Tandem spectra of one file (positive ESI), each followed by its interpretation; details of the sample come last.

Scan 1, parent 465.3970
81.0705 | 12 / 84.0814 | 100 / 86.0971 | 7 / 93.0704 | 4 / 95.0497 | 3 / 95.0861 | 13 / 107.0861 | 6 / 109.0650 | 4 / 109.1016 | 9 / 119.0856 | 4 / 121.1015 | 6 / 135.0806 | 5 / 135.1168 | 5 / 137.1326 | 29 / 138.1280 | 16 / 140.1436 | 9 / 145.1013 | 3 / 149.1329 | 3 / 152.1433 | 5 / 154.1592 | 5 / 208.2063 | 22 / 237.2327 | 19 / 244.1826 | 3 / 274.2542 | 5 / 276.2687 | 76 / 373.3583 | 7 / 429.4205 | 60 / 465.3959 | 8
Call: Precursor loses HCl to 429.4205. Small ions: 140.1436 C9H18N+, 138.1280 C9H16N+, 137.1326 C10H17+, 121.1015 C9H13+, 109.1016 C8H13+, 107.0861 C8H11+, 95.0861 C7H11+, 86.0971 C5H12N+, 84.0814 C5H10N+, 81.0705 C6H9+. Observed at 537 s.

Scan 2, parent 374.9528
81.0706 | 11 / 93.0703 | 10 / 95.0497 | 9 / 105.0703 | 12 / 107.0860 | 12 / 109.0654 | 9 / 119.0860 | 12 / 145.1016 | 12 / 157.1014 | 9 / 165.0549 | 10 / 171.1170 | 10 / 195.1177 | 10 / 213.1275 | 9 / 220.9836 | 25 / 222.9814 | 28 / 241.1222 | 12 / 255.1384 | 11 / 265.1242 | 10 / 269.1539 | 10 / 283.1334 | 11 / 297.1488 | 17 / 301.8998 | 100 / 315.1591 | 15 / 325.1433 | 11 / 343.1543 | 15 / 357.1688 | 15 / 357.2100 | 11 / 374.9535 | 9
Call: Small ions: 171.1170 C13H15+, 157.1014 C12H13+, 119.0860 C9H11+, 109.0654 C7H9O+, 107.0860 C8H11+, 105.0703 C8H9+, 95.0497 C6H7O+, 93.0703 C7H9+, 81.0706 C6H9+. Observed at 538 s.

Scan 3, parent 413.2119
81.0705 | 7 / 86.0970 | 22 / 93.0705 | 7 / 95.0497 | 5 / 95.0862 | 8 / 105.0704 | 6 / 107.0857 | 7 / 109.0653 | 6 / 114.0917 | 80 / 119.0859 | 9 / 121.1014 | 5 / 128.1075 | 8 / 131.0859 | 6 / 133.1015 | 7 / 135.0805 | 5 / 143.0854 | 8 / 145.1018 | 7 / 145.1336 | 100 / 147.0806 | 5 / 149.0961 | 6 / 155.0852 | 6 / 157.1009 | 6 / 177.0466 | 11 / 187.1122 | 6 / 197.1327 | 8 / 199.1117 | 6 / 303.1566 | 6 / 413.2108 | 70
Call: Small ions: 149.0961 C10H13O+, 145.1336 C7H17N2O+, 135.0805 C9H11O+, 131.0859 C10H11+, 128.1075 C7H14NO+, 121.1014 C9H13+, 119.0859 C9H11+, 114.0917 C6H12NO+, 109.0653 C7H9O+, 107.0857 C8H11+, 105.0704 C8H9+, 95.0862 C7H11+, 95.0497 C6H7O+, 93.0705 C7H9+, 86.0970 C5H12N+, 81.0705 C6H9+. Observed at 540 s.

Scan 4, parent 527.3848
81.0706 | 9 <C6H9+> / 83.0498 | 7 <C5H7O+> / 93.0705 | 11 <C7H9+> / 95.0496 | 6 <C6H7O+> / 95.0862 | 8 <C7H11+> / 99.0447 | 7 <C5H7O2+> / 105.0707 | 8 <C8H9+> / 107.0861 | 10 <C8H11+> / 109.0654 | 12 <C7H9O+> / 109.1018 | 8 <C8H13+> / 119.0860 | 11 <C9H11+> / 121.0653 | 7 <C8H9O+> / 121.1019 | 6 <C9H13+> / 123.0812 | 6 <C8H11O+> / 131.0860 | 7 <C10H11+> / 133.1018 | 9 / 135.0806 | 8 <C9H11O+> / 137.0965 | 7 <C9H13O+> / 145.1017 | 11 / 151.0760 | 6 <C9H11O2+> / 159.1172 | 8 <C12H15+> / 161.0972 | 8 <C11H13O+> / 165.0919 | 6 <C10H13O2+> / 169.1013 | 8 <C13H13+> / 211.1123 | 6 <C15H15O+> / 244.1437 | 7 / 509.3755 | 8 <C32H49N2O3+ (loss of H2O)> / 527.3862 | 100 <precursor>
Call: Tentative composition C32H51N2O4+. A better scan would help confirm this. Observed at 543 s.

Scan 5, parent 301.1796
81.0706 | 11 <C6H9+> / 93.0705 | 13 <C7H9+> / 95.0860 | 13 <C7H11+> / 107.0859 | 19 <C8H11+> / 109.1017 | 10 <C8H13+> / 119.0858 | 13 <C9H11+> / 121.1015 | 17 <C9H13+> / 123.1170 | 10 <C9H15+> / 131.0857 | 12 <C10H11+> / 133.1013 | 10 / 135.0806 | 12 <C9H11O+> / 145.1013 | 15 / 149.0963 | 12 <C10H13O+> / 149.1326 | 14 <C11H17+> / 157.1013 | 14 <C12H13+> / 159.0806 | 8 <C11H11O+> / 159.1169 | 11 <C12H15+> / 167.1067 | 9 <C10H15O2+> / 173.1326 | 24 <C13H17+> / 177.0912 | 15 <C11H13O2+> / 185.0962 | 15 <C13H13O+> / 195.1173 | 10 <C15H15+> / 199.1121 | 13 <C14H15O+> / 237.1640 | 14 <C18H21+ (loss of CH2O2 + H2O)> / 241.1225 | 13 <C16H17O2+ (loss of C3H8O)> / 255.1749 | 14 <C18H23O+ (loss of CH2O2)> / 283.1691 | 46 / 301.1803 | 100 <precursor>
Call: The ion is C19H25O3+. Observed at 544 s.

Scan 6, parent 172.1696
88.0328 | 2 / 88.0763 | 25 <C4H10NO+ (loss of C6H12)> / 95.0498 | 2 / 100.1124 | 5 <C6H14N+ (loss of C4H8O)> / 101.1159 | 5 / 102.0918 | 13 <C5H12NO+ (loss of C5H10)> / 109.1014 | 5 <C8H13+ (loss of C2H9NO)> / 112.0761 | 3 / 113.0598 | 3 / 116.1070 | 2 <C6H14NO+ (loss of C4H8)> / 123.9651 | 2 / 129.0661 | 2 / 130.9667 | 2 / 144.0898 | 3 / 148.9769 | 5 / 154.0853 | 2 / 156.1540 | 2 / 157.0975 | 4 / 172.1696 | 100 <precursor>
Call: C10H22NO+; most likely C10H21NO as [M+H]+. No structure assigned. Observed at 545 s.
Ranked candidates for C10H21NO [M+H]+: Decanamide, CCCCCCCCCC(N)=O 0.12 | N,N-Dimethyloctanamide, CCCCCCCC(=O)N(C)C 0.07 | not listed 0.81

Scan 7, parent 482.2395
81.0706 | 32 <C6H9+> / 93.0705 | 24 <C7H9+> / 95.0497 | 24 <C6H7O+> / 95.0861 | 25 <C7H11+> / 104.1073 | 41 / 105.0704 | 22 <C8H9+> / 107.0858 | 29 <C8H11+> / 109.0653 | 22 <C7H9O+> / 109.1017 | 21 <C8H13+> / 119.0857 | 31 <C9H11+> / 121.1016 | 21 <C9H13+> / 123.0809 | 23 <C8H11O+> / 133.1013 | 35 / 143.0860 | 20 <C11H11+> / 145.1015 | 27 / 147.0808 | 20 <C10H11O+> / 149.0966 | 25 <C10H13O+> / 159.0807 | 22 <C11H11O+> / 171.1173 | 22 <C13H15+> / 197.1334 | 20 <C15H17+> / 313.1438 | 25 / 355.1531 | 22 / 373.1635 | 20 / 405.1921 | 20 <C22H29O7+ (loss of C2H7NO2)> / 415.1737 | 22 / 433.1860 | 43 <C23H29O8+ (loss of CH7NO)> / 447.1999 | 24 / 482.2412 | 100 <precursor>
Call: Tentative composition C24H36NO9+. A better scan would help confirm this. Observed at 545 s.

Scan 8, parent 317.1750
81.0706 | 11 <C6H9+> / 105.0703 | 11 <C8H9+> / 107.0861 | 11 <C8H11+> / 119.0858 | 14 <C9H11+> / 133.1013 | 15 / 135.0805 | 11 <C9H11O+> / 137.0598 | 12 <C8H9O2+> / 143.0853 | 12 <C11H11+> / 145.1015 | 12 / 157.1014 | 12 <C12H13+> / 159.1170 | 15 <C12H15+> / 161.0964 | 15 <C11H13O+> / 171.1170 | 13 <C13H15+> / 173.0965 | 11 <C12H13O+> / 183.1170 | 12 <C14H15+> / 187.1122 | 11 <C13H15O+> / 197.0962 | 12 <C14H13O+> / 197.1327 | 11 <C15H17+> / 215.1070 | 12 <C14H15O2+> / 225.1278 | 13 <C16H17O+ (loss of C3H8O3)> / 239.1436 | 13 <C17H19O+ (loss of C2H6O3)> / 243.1391 | 11 <C16H19O2+ (loss of C3H6O2)> / 257.1148 | 14 / 257.1532 | 23 / 271.1699 | 23 <C18H23O2+ (loss of CH2O2)> / 285.1493 | 14 <C18H21O3+ (loss of CH4O)> / 299.1646 | 24 <C19H23O3+ (loss of H2O)> / 317.1752 | 100 <precursor>
Call: C19H25O4+; most likely C19H24O4 as [M+H]+. No structure assigned. Observed at 547 s.

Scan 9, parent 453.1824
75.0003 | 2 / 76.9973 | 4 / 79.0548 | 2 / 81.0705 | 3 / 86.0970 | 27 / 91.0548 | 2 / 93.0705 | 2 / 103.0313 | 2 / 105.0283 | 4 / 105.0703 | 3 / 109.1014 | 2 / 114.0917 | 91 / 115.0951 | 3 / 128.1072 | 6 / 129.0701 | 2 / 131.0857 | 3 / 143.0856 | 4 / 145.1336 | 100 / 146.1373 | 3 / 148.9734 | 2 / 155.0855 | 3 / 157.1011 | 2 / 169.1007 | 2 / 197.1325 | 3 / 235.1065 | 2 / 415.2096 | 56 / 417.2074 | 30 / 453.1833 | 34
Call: Precursor loses HCl to 417.2074. Small ions: 145.1336 C7H17N2O+, 128.1072 C7H14NO+, 114.0917 C6H12NO+, 86.0970 C5H12N+. Observed at 548 s.

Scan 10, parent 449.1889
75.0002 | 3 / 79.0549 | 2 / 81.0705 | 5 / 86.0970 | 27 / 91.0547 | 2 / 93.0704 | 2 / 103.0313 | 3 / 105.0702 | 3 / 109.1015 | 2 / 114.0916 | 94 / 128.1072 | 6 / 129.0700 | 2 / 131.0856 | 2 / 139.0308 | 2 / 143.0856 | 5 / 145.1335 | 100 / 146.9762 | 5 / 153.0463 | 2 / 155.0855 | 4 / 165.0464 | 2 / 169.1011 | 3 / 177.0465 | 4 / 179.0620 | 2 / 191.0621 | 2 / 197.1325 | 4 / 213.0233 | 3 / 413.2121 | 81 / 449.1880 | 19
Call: Small ions: 145.1335 C7H17N2O+, 128.1072 C7H14NO+, 114.0916 C6H12NO+, 86.0970 C5H12N+. Observed at 550 s.

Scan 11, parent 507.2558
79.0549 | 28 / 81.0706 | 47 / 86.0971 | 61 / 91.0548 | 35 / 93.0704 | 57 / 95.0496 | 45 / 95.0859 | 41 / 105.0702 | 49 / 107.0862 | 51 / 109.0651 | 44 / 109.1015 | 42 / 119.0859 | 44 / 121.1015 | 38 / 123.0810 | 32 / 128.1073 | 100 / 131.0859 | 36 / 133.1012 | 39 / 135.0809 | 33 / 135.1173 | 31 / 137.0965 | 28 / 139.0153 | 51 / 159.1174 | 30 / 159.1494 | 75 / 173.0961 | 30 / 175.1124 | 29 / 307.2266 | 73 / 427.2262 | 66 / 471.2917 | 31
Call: Small ions: 173.0961 C12H13O+, 159.1494 C8H19N2O+, 159.1174 C12H15+, 137.0965 C9H13O+, 135.1173 C10H15+, 135.0809 C9H11O+, 131.0859 C10H11+, 128.1073 C7H14NO+, 123.0810 C8H11O+, 121.1015 C9H13+, 119.0859 C9H11+, 109.1015 C8H13+, 109.0651 C7H9O+, 107.0862 C8H11+, 105.0702 C8H9+, 95.0859 C7H11+, 95.0496 C6H7O+, 93.0704 C7H9+, 91.0548 C7H7+, 86.0971 C5H12N+, 81.0706 C6H9+, 79.0549 C6H7+. Observed at 551 s.

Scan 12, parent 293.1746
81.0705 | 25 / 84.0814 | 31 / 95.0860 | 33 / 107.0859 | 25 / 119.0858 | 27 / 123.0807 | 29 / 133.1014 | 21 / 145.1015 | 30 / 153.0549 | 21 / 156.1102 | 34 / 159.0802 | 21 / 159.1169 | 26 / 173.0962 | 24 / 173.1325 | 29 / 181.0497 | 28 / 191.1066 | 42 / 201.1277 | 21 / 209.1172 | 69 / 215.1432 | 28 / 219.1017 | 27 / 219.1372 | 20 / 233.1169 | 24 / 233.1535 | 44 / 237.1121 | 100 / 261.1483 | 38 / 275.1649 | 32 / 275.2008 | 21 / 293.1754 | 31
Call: Precursor loses H2O to 275.1649, CH4O to 261.1483, C4H8 to 237.1121, C2H4O2 to 233.1535. Small ions: 173.1325 C13H17+, 173.0962 C12H13O+, 159.1169 C12H15+, 153.0549 C8H9O3+, 123.0807 C8H11O+, 119.0858 C9H11+, 107.0859 C8H11+, 95.0860 C7H11+, 84.0814 C5H10N+, 81.0705 C6H9+. Observed at 554 s.

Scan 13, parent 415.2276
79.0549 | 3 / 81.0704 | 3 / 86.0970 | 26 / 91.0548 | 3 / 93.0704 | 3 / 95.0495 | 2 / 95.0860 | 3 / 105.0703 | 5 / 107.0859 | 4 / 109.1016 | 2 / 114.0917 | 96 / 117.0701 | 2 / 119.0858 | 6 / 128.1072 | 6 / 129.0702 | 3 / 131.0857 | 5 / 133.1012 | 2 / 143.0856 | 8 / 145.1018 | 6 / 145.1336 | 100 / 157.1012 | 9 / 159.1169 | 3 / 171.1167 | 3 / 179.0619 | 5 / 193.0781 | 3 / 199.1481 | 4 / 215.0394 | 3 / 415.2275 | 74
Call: Small ions: 157.1012 C12H13+, 145.1336 C7H17N2O+, 143.0856 C11H11+, 128.1072 C7H14NO+, 119.0858 C9H11+, 114.0917 C6H12NO+, 86.0970 C5H12N+. Observed at 555 s.

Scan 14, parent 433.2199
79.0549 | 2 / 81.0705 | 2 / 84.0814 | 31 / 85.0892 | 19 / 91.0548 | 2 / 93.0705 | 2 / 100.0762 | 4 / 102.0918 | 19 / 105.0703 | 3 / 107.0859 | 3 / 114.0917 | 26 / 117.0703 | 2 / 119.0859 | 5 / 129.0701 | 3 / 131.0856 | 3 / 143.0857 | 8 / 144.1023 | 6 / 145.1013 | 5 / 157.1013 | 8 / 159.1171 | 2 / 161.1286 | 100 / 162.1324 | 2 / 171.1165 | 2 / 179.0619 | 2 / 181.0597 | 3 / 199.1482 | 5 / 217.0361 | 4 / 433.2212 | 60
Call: Small ions: 161.1286 C7H17N2O2+, 157.1013 C12H13+, 144.1023 C7H14NO2+, 143.0857 C11H11+, 114.0917 C6H12NO+, 102.0918 C5H12NO+, 84.0814 C5H10N+. Formula candidates: C20H29N6O5+, score 0.11. Observed at 555 s.

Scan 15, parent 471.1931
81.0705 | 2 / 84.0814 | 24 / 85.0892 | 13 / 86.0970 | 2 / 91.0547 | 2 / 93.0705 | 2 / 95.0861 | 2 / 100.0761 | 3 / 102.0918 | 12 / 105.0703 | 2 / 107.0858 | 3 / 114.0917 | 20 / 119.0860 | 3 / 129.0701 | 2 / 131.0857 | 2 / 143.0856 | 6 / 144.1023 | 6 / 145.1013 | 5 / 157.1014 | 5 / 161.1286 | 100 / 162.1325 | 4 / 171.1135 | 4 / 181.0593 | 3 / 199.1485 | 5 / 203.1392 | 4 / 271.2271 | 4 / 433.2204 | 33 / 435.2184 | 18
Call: Precursor loses HCl to 435.2184. Small ions: 161.1286 C7H17N2O2+, 144.1023 C7H14NO2+, 143.0856 C11H11+, 114.0917 C6H12NO+, 102.0918 C5H12NO+, 84.0814 C5H10N+. Observed at 556 s.

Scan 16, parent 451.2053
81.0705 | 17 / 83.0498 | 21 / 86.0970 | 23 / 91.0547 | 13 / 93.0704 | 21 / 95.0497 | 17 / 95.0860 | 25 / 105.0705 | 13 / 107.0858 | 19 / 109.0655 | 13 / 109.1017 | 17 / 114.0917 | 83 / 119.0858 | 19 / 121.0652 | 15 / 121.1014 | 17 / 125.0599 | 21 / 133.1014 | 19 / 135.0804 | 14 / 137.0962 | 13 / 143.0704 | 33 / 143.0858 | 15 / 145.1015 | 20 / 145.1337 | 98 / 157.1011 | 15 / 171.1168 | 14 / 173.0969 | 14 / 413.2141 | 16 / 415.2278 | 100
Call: Small ions: 145.1337 C7H17N2O+, 143.0858 C11H11+, 143.0704 C7H11O3+, 137.0962 C9H13O+, 135.0804 C9H11O+, 125.0599 C7H9O2+, 121.1014 C9H13+, 121.0652 C8H9O+, 119.0858 C9H11+, 114.0917 C6H12NO+, 109.1017 C8H13+, 109.0655 C7H9O+, 107.0858 C8H11+, 105.0705 C8H9+, 95.0860 C7H11+, 95.0497 C6H7O+, 93.0704 C7H9+, 91.0547 C7H7+, 86.0970 C5H12N+, 83.0498 C5H7O+, 81.0705 C6H9+. Observed at 557 s.

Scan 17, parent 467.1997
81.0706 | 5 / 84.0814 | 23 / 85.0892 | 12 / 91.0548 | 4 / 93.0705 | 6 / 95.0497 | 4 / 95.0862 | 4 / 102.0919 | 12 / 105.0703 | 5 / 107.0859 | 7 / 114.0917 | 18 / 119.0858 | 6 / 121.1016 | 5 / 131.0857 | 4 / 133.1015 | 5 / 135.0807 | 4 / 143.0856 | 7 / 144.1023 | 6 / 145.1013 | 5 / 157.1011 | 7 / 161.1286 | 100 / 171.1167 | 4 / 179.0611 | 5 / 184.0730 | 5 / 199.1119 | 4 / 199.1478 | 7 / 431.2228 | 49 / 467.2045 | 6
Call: Small ions: 161.1286 C7H17N2O2+, 144.1023 C7H14NO2+, 143.0856 C11H11+, 119.0858 C9H11+, 114.0917 C6H12NO+, 107.0859 C8H11+, 102.0919 C5H12NO+, 93.0705 C7H9+, 84.0814 C5H10N+. Observed at 557 s.

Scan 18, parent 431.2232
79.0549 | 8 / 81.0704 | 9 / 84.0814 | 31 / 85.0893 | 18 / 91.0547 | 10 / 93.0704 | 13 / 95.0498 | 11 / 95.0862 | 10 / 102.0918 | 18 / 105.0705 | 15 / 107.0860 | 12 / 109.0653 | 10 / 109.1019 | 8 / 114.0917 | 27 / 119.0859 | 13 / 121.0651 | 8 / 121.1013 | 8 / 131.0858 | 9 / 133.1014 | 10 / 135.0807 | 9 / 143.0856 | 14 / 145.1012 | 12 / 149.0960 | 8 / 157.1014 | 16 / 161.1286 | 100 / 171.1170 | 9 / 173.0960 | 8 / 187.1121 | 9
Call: Small ions: 171.1170 C13H15+, 161.1286 C7H17N2O2+, 157.1014 C12H13+, 143.0856 C11H11+, 135.0807 C9H11O+, 131.0858 C10H11+, 121.1013 C9H13+, 121.0651 C8H9O+, 119.0859 C9H11+, 114.0917 C6H12NO+, 109.1019 C8H13+, 109.0653 C7H9O+, 107.0860 C8H11+, 105.0705 C8H9+, 102.0918 C5H12NO+, 95.0862 C7H11+, 95.0498 C6H7O+, 93.0704 C7H9+, 91.0547 C7H7+, 84.0814 C5H10N+, 81.0704 C6H9+, 79.0549 C6H7+. Observed at 557 s.

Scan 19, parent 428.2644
81.0705 | 9 <C6H9+> / 95.0498 | 8 <C6H7O+> / 95.0860 | 9 <C7H11+> / 105.0704 | 7 <C8H9+> / 107.0860 | 10 <C8H11+> / 119.0856 | 7 <C9H11+> / 121.1013 | 8 <C9H13+> / 123.0808 | 8 <C8H11O+> / 125.0601 | 14 <C7H9O2+> / 133.1014 | 10 / 145.1014 | 9 / 157.1015 | 8 <C12H13+> / 161.0965 | 8 <C11H13O+> / 163.1118 | 24 <C11H15O+> / 171.1172 | 8 <C13H15+> / 181.1223 | 100 <C11H17O2+> / 241.1229 | 9 / 259.1327 | 8 / 269.1172 | 8 / 273.1488 | 9 / 301.1436 | 12 / 319.1538 | 12 / 329.1377 | 8 / 329.1752 | 12 <C20H25O4+ (loss of C2H13NO3)> / 347.1514 | 7 / 361.1688 | 11 / 361.2022 | 14 <C21H29O5+ (loss of CH9NO2)> / 379.1727 | 15
Call: C22H38NO7+; most likely C22H34O7 as [M+NH4]+. No structure assigned. Observed at 558 s.

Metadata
Source given for the study: environmental samples
Instrument: Q Exactive
Study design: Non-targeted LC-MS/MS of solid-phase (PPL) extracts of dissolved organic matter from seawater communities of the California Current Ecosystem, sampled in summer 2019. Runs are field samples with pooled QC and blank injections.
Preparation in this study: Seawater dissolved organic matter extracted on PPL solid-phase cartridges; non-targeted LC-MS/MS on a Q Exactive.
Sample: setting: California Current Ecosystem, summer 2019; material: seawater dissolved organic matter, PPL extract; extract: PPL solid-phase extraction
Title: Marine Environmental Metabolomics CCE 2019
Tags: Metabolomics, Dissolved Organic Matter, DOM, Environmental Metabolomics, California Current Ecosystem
